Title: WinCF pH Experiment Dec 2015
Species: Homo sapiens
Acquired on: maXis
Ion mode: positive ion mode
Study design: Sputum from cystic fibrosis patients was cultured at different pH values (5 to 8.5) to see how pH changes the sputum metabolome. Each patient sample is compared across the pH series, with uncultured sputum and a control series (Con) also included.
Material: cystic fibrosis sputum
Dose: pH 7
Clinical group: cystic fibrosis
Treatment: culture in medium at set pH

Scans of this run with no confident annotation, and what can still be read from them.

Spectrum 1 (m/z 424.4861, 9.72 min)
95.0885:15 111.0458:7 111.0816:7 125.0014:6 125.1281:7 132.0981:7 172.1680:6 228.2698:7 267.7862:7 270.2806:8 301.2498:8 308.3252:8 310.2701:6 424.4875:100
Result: Tentative composition C29H62N+. A better scan would help confirm this.

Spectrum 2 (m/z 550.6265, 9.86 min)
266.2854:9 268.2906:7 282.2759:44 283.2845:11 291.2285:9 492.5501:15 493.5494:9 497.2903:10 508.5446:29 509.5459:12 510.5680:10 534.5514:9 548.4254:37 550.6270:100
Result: Tentative composition C38H80N+. Some main peaks are unassigned, so the spectrum may be mixed.

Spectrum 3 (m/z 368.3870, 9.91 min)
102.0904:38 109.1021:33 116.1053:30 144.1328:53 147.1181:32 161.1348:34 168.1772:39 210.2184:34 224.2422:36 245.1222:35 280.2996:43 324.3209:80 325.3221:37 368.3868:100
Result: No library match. No confident formula.

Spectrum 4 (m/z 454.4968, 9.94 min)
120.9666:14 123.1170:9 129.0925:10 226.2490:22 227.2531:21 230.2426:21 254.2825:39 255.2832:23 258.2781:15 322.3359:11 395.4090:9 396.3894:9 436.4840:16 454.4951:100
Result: Tentative composition C30H64NO+.

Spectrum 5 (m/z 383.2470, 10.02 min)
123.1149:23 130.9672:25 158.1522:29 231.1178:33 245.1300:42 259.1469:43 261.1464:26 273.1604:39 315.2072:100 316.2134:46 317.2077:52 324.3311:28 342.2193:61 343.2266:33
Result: Tentative composition C27H31N2+. A better scan would help confirm this. Some main peaks are unassigned, so the spectrum may be mixed.

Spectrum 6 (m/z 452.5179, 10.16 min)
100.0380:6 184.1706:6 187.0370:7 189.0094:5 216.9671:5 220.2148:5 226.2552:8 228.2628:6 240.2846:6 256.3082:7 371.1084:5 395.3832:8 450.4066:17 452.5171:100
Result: Tentative composition C31H66N+. A better scan would help confirm this.

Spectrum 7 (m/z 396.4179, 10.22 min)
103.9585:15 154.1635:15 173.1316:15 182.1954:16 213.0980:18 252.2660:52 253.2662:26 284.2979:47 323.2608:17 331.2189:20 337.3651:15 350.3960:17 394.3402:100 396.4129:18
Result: Tentative composition C26H54NO+. A better scan would help confirm this. Some main peaks are unassigned, so the spectrum may be mixed.

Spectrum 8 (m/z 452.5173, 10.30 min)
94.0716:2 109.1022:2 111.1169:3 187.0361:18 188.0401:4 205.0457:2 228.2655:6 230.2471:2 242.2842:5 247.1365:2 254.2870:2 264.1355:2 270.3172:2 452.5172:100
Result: Tentative composition C31H66N+. A better scan would help confirm this.

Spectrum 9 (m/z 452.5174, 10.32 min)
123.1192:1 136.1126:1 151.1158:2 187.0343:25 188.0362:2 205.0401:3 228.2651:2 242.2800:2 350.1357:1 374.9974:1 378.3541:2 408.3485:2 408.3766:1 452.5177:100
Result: Tentative composition C31H66N+. A better scan would help confirm this.

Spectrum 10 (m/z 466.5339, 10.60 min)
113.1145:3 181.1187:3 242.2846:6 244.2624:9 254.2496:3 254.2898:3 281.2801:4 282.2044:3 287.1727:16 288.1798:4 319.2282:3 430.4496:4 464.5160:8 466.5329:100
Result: Tentative composition C32H68N+. A better scan would help confirm this.

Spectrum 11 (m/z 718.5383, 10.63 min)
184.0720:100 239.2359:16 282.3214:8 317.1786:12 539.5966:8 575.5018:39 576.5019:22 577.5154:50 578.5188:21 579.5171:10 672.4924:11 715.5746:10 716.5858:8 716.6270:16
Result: Tentative composition C39H77NO8P+. A better scan would help confirm this. (p = 0.88).
Peak assignments: 184.0720 = C5H15NO4P+; 239.2359 = C16H31O+; 575.5018 = C37H67O4+ (loss of C2H10NO4P); 577.5154 = C37H69O4+ (loss of C2H8NO4P); 672.4924 = C37H71NO7P+ (loss of C2H6O)

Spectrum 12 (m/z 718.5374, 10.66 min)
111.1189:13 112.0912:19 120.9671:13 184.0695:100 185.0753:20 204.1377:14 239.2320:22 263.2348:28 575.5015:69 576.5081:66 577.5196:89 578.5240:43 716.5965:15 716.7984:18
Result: Tentative composition C39H77NO8P+. (p = 0.90).
Peak assignments: 120.9671 = C2H2O4P+; 204.1377 = C13H18NO+; 263.2348 = C18H31O+; 575.5015 = C37H67O4+ (loss of C2H10NO4P); 576.5081 = C33H71NO4P+ (loss of C6H6O4); 577.5196 = C37H69O4+ (loss of C2H8NO4P)

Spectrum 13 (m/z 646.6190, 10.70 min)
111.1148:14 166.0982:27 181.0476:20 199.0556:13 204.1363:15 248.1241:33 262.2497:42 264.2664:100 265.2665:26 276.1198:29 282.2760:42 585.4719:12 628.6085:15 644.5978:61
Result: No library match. No confident formula. Losses from the precursor: H2O to 628.6085.

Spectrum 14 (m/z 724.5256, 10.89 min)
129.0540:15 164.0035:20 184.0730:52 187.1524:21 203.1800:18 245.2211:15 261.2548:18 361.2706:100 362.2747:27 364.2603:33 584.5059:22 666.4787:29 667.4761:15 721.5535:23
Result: Tentative composition C41H75NO7P+. Likely class: Glycerophospholipids. (p = 0.64).
Peak assignments: 129.0540 = C6H9O3+; 184.0730 = C5H15NO4P+; 203.1800 = C15H23+; 261.2548 = C19H33+; 361.2706 = C23H37O3+; 666.4787 = C38H69NO6P+ (loss of C3H6O)

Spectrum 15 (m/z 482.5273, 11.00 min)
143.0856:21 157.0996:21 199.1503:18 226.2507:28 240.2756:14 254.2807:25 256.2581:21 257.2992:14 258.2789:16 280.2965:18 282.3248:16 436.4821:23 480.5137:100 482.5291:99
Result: Ion formula C32H68NO+; adduct and structure open. A better scan would help confirm this. Some main peaks are unassigned, so the spectrum may be mixed.

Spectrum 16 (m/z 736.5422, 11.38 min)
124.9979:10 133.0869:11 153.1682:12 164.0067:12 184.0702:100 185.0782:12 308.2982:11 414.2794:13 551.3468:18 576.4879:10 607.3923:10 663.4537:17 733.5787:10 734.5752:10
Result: Tentative composition C39H79NO9P+.

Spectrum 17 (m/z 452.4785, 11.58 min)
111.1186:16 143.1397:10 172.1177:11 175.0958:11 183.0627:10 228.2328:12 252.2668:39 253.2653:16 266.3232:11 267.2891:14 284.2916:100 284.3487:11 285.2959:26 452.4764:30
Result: Tentative composition C30H62NO+. Some main peaks are unassigned, so the spectrum may be mixed.

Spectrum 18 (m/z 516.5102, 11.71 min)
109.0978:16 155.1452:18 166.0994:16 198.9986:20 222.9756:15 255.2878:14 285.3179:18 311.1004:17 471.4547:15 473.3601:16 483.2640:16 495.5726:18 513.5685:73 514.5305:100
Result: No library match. No confident formula. Losses from the precursor: C2H7N to 471.4547.

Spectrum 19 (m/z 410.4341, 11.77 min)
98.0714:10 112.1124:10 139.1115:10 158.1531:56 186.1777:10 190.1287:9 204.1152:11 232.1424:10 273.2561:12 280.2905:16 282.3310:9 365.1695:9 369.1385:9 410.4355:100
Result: Tentative composition C27H56NO+. A better scan would help confirm this.

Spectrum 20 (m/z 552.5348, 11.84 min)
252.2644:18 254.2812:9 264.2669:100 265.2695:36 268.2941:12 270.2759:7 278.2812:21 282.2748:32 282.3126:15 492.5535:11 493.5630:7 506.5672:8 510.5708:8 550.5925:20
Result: C35H70NO3+; most likely C35H69NO3 as [M+H]+. No structure assigned. Likely class: Sphingolipids. A better scan would help confirm this. (p = 0.75).
Peak assignments: 264.2669 = C18H34N+; 278.2812 = C19H36N+; 282.3126 = C19H40N+

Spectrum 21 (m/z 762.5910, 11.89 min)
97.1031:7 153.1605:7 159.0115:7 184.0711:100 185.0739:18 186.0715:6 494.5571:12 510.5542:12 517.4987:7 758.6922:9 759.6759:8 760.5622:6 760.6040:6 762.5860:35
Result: Tentative composition C42H85NO8P+. (p = 0.57).
Peak assignments: 184.0711 = C9H12O4+•; 517.4987 = C35H65O2+

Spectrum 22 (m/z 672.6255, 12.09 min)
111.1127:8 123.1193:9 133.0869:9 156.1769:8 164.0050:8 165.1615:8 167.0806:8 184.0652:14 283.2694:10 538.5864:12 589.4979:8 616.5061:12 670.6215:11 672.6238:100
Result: Tentative composition C42H83NNaO3+. This ion alone may not settle the call.

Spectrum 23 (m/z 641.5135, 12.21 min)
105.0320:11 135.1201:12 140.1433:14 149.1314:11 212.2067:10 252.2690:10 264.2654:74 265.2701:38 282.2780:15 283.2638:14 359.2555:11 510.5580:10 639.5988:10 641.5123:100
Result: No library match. No confident formula. By mass alone: 149.1314 C11H17+, 140.1433 C9H18N+.

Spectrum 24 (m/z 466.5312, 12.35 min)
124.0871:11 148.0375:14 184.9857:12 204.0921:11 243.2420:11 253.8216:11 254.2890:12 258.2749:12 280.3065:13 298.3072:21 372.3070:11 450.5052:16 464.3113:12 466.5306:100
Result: Tentative composition C32H68N+.

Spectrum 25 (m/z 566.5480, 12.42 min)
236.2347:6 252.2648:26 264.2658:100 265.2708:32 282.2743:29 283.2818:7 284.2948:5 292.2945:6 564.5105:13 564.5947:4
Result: Ion formula C36H72NO3+; adduct and structure open. A better scan would help confirm this. Some main peaks are unassigned, so the spectrum may be mixed.

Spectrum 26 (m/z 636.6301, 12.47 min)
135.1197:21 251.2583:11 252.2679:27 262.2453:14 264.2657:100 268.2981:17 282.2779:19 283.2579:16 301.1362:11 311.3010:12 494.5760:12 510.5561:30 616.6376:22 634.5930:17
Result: A weak lead: Cer 41:1;O2, C41H81NO3, [M+H]+. A better scan would help confirm this. (p = 0.66).
Peak assignments: 252.2679 = C17H34N+; 264.2657 = C18H34N+; 268.2981 = C18H38N+; 282.2779 = C18H36NO+; 510.5561 = C34H72NO+ (loss of C7H10O2)

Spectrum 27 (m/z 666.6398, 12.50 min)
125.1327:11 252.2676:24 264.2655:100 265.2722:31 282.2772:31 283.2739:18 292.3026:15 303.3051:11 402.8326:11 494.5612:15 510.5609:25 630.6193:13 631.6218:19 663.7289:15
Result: Tentative composition C42H84NO4+. A better scan would help confirm this.

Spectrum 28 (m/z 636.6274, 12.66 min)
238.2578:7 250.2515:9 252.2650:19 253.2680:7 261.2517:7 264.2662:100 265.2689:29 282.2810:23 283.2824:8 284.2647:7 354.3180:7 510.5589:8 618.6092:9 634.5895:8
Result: Probably Cer 41:1;O2, C41H81NO3, as [M+H]+. (p = 0.74).
Peak assignments: 250.2515 = C17H32N+; 264.2662 = C18H34N+; 510.5589 = C34H72NO+ (loss of C7H10O2)

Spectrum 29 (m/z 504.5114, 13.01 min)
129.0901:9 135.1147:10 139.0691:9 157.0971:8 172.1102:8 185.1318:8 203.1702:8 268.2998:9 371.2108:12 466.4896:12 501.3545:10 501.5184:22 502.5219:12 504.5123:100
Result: Tentative composition C32H67NNaO+. This ion alone may not settle the call.
